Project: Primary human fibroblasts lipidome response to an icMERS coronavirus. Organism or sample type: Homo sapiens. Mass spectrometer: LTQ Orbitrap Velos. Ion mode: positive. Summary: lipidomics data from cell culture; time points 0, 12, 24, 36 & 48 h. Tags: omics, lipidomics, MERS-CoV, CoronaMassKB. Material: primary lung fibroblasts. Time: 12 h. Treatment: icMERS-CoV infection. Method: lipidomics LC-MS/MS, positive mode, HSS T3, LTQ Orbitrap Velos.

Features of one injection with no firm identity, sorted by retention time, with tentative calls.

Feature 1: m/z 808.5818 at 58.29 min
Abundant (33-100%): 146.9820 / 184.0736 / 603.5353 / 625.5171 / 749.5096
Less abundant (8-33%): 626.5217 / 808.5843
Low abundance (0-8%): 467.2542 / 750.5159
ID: Tentative composition C44H84NNaO8P+. Likely class: Glycerophospholipids. A better scan would help confirm this. (p = 0.75).
Peak assignments: m/z 146.9820 C2H5NaO4P+; m/z 467.2542 C23H41NaO6P+; m/z 603.5353 C39H71O4+; m/z 749.5096 C41H75NaO8P+; m/z 808.5843 C44H84NNaO8P+ precursor

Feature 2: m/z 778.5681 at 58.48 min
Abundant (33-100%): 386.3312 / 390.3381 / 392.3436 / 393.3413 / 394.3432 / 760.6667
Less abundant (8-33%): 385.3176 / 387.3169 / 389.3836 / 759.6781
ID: Tentative composition C45H79NO7P+. The selected precursor is its M+2 isotope peak. (p = 0.70)

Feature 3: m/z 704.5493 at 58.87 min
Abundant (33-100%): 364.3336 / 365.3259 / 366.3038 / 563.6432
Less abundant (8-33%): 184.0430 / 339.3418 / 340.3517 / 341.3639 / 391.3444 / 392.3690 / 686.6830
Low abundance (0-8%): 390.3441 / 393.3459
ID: Tentative composition C39H77NO7P+. The selected precursor is its M+2 isotope peak.

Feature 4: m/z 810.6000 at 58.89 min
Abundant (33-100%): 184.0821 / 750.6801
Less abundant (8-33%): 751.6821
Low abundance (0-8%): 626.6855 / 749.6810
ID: Tentative composition C46H85NO8P+. A better scan would help confirm this.

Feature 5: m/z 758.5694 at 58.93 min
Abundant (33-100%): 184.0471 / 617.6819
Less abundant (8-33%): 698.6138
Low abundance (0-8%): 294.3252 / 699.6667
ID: Composition C42H81NO8P+; not identified further. A better scan would help confirm this. Some main peaks are unassigned, so the spectrum may be mixed.

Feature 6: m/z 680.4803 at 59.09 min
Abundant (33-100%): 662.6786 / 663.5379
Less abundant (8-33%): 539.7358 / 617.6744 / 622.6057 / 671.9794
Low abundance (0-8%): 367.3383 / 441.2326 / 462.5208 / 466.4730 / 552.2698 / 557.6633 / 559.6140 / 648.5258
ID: Tentative composition C42H67NO4P+. This ion alone may not settle the call. Some main peaks are unassigned, so the spectrum may be mixed.

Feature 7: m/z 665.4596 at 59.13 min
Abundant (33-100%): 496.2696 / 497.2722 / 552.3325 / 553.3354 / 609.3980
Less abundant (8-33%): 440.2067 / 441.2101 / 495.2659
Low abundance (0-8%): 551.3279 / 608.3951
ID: Tentative composition C42H64O4P+. The selected precursor is its M+2 isotope peak.

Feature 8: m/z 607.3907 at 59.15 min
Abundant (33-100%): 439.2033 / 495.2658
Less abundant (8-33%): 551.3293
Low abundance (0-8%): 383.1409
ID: Ion C38H56O4P+, likely [M+H]+ of C38H55O4P; structure open. Likely class: Organic phosphoric acids and derivatives. (p = 0.88).
Ranked candidates for C38H55O4P [M+H]+: CC(C)(C)c1ccc(OP(=O)(Oc2ccc(C(C)(C)C)cc2C(C)(C)C)Oc2ccc(C(C)(C)C)cc2C(C)(C)C)cc1 (in silico) 0.16; (2-tert-butylphenyl) bis(2,4-ditert-butylphenyl) phosphate, CC(C)(C)c1ccc(OP(=O)(Oc2ccccc2C(C)(C)C)Oc2ccc(C(C)(C)C)cc2C(C)(C)C)c(C(C)(C)C)c1 0.04; other 0.80
Peak assignments: m/z 383.1409 C22H24O4P+; m/z 439.2033 C26H32O4P+; m/z 495.2658 C30H40O4P+; m/z 551.3293 C34H48O4P+

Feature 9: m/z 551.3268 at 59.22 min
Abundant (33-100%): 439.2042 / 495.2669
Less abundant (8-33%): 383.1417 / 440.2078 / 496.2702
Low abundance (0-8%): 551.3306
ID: Ion C34H48O4P+, likely [M+H]+ of C34H47O4P; structure open. (p = 0.74).
Ranked candidates for C34H47O4P [M+H]+: bis(2,4-ditert-butylphenyl) phenyl phosphate, CC(C)(C)c1ccc(OP(=O)(Oc2ccccc2)Oc2ccc(C(C)(C)C)cc2C(C)(C)C)c(C(C)(C)C)c1 0.14; CC(C)(C)c1ccc(OP(=O)(Oc2ccc(C(C)(C)C)cc2)Oc2ccc(C(C)(C)C)cc2C(C)(C)C)cc1 (in silico) 0.03; other 0.83
Peak assignments: m/z 383.1417 C22H24O4P+; m/z 439.2042 C26H32O4P+; m/z 495.2669 C30H40O4P+; m/z 551.3306 C34H48O4P+ precursor

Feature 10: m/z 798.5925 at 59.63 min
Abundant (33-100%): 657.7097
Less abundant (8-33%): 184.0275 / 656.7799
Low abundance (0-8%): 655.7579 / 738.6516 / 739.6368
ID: Tentative composition C45H83NO8P+. The selected precursor is its M+2 isotope peak.

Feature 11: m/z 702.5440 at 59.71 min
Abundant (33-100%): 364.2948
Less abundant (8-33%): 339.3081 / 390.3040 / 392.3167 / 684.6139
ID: Tentative composition C39H77NO7P+. A better scan would help confirm this.

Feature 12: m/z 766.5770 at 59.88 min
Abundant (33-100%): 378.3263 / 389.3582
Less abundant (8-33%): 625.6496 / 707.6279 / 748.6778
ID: Composition C44H81NO7P+; not identified further. Likely class: Glycerophospholipids. A better scan would help confirm this. (p = 0.97)

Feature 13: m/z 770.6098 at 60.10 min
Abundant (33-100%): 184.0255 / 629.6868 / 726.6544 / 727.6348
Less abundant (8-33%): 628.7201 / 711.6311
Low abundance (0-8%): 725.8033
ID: Tentative composition C44H85NO7P+. A better scan would help confirm this. Some main peaks are unassigned, so the spectrum may be mixed.

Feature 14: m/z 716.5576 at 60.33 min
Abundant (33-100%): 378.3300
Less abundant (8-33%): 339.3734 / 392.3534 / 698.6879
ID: Composition C40H79NO7P+; not identified further. A better scan would help confirm this.

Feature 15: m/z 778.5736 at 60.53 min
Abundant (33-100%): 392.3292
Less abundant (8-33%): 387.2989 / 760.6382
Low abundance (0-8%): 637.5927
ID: Tentative composition C45H81NO7P+.
Peak assignments: m/z 392.3292 C21H47NO3P+; m/z 637.5927 C44H77O2+

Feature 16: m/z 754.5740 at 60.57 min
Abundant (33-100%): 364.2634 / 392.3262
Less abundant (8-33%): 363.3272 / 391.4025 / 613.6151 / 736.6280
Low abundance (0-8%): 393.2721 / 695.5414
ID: Tentative composition C43H81NO7P+.

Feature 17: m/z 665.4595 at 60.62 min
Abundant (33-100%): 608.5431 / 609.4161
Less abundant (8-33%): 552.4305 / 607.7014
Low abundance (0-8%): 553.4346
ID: Tentative composition C42H64O4P+. The selected precursor is its M+2 isotope peak.

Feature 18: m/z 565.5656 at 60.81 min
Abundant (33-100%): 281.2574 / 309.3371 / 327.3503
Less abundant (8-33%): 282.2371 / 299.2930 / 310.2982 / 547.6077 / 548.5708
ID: Composition C36H73N2O2+; not identified further. A better scan would help confirm this.

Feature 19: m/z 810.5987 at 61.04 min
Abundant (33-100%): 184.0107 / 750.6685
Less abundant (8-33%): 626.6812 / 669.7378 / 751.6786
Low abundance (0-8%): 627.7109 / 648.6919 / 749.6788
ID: Tentative composition C46H85NO8P+. A better scan would help confirm this. Some main peaks are unassigned, so the spectrum may be mixed.

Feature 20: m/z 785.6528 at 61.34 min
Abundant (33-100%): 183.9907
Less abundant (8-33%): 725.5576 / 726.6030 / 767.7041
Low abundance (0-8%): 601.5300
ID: Tentative composition C45H90N2O6P+.

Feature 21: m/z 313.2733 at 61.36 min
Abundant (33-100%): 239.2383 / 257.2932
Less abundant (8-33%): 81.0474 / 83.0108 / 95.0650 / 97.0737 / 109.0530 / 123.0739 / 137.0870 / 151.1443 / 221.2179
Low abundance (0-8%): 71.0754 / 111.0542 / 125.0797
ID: Composition C19H37O3+; not identified further. A better scan would help confirm this. Some main peaks are unassigned, so the spectrum may be mixed.

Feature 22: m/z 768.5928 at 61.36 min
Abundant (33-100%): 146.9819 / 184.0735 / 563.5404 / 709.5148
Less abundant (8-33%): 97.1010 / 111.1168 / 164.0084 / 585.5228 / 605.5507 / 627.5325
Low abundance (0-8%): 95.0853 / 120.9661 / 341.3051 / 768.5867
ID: Low-mass fragments fit 111.1168 C8H15+, 97.1010 C7H13+, 95.0853 C7H11+. No confident formula. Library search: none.

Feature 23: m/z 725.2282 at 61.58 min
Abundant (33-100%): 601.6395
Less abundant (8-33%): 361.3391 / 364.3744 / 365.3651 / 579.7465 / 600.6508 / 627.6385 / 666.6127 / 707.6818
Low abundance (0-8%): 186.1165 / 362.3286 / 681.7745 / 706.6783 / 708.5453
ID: Tentative composition C33H41O18+. Some main peaks are unassigned, so the spectrum may be mixed.

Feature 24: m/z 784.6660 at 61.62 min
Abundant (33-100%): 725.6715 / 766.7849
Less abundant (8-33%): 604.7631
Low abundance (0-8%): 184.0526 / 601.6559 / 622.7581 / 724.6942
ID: Composition C46H90NO8+; not identified further. A better scan would help confirm this. Some main peaks are unassigned, so the spectrum may be mixed.

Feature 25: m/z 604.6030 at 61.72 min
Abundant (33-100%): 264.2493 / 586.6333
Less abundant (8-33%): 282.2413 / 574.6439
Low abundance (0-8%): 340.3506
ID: Composition C40H78NO2+; not identified further. A better scan would help confirm this. Some main peaks are unassigned, so the spectrum may be mixed.

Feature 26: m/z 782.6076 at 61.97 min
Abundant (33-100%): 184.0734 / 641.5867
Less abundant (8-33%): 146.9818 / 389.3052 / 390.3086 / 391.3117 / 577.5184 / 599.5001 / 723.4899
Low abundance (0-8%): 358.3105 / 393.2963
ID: Tentative composition C45H85NO7P+. Likely class: Glycerophospholipids. (p = 0.78).
Peak assignments: m/z 184.0734 C5H15NO4P+; m/z 358.3105 C24H40NO+; m/z 389.3052 C25H41O3+; m/z 577.5184 C37H69O4+; m/z 641.5867 C43H77O3+

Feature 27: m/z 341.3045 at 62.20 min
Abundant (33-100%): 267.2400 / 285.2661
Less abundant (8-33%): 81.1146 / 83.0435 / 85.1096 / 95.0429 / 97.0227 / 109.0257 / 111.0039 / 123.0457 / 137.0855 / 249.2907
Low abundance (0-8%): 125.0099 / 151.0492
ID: Composition C21H41O3+; not identified further. A better scan would help confirm this. Some main peaks are unassigned, so the spectrum may be mixed.

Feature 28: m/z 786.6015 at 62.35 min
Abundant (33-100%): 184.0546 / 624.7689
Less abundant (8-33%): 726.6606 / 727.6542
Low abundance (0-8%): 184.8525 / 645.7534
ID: Tentative composition C44H85NO8P+. Some main peaks are unassigned, so the spectrum may be mixed.

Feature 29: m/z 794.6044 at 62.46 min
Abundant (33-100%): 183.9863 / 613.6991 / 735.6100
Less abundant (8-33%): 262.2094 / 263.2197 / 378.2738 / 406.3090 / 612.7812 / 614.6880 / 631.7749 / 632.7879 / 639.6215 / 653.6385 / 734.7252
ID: Tentative composition C46H85NO7P+.
